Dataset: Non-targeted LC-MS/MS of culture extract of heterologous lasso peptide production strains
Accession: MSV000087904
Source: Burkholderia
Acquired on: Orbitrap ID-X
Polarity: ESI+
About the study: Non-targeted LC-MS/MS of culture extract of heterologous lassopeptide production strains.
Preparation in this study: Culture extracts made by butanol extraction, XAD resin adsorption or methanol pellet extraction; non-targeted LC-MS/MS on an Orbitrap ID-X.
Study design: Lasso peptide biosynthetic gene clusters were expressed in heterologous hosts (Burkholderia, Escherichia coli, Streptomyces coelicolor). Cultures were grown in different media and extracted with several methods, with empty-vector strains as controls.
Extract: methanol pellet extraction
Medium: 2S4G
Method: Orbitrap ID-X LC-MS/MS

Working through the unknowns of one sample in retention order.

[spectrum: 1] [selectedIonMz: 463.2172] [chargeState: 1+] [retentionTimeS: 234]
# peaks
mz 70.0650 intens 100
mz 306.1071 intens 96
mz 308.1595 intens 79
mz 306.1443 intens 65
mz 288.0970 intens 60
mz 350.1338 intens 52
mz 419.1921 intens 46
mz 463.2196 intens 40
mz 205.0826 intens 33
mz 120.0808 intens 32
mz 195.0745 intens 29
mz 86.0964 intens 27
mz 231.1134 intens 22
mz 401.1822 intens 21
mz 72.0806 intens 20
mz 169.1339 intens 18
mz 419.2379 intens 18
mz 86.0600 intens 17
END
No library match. No formula scored well. Small ions: 169.1339 C9H17N2O+, 120.0808 C8H10N+, 86.0964 C5H12N+, 86.0600 C4H8NO+, 72.0806 C4H10N+, 70.0650 C4H8N+. Commonly read as 120.0808 (phenylalanine immonium), 86.0964 (leucine or isoleucine immonium), 70.0650 (proline immonium), though other structures fit.

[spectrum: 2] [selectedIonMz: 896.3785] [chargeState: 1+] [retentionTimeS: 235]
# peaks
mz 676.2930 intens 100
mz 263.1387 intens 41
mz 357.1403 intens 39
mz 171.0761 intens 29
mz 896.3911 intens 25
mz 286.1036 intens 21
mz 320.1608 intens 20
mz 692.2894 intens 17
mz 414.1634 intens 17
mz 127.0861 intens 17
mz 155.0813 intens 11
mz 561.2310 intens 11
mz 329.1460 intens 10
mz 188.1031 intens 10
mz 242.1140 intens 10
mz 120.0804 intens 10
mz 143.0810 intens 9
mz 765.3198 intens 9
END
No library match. No formula scored well. Small ions: 171.0761 C7H11N2O3+, 155.0813 C7H11N2O2+, 143.0810 C6H11N2O2+, 120.0804 C8H10N+.

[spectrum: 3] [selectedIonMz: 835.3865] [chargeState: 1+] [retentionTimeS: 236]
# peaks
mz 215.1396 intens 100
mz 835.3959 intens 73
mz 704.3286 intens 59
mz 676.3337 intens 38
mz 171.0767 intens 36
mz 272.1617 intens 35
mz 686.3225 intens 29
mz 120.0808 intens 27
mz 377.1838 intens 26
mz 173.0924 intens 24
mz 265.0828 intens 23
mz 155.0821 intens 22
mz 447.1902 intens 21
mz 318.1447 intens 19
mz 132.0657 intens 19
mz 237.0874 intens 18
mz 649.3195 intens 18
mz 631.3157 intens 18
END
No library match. No formula scored well. Small ions: 173.0924 C7H13N2O3+, 171.0767 C7H11N2O3+, 155.0821 C7H11N2O2+, 132.0657 C5H10NO3+, 120.0808 C8H10N+. Commonly read as 120.0808 (phenylalanine immonium), though other structures fit.
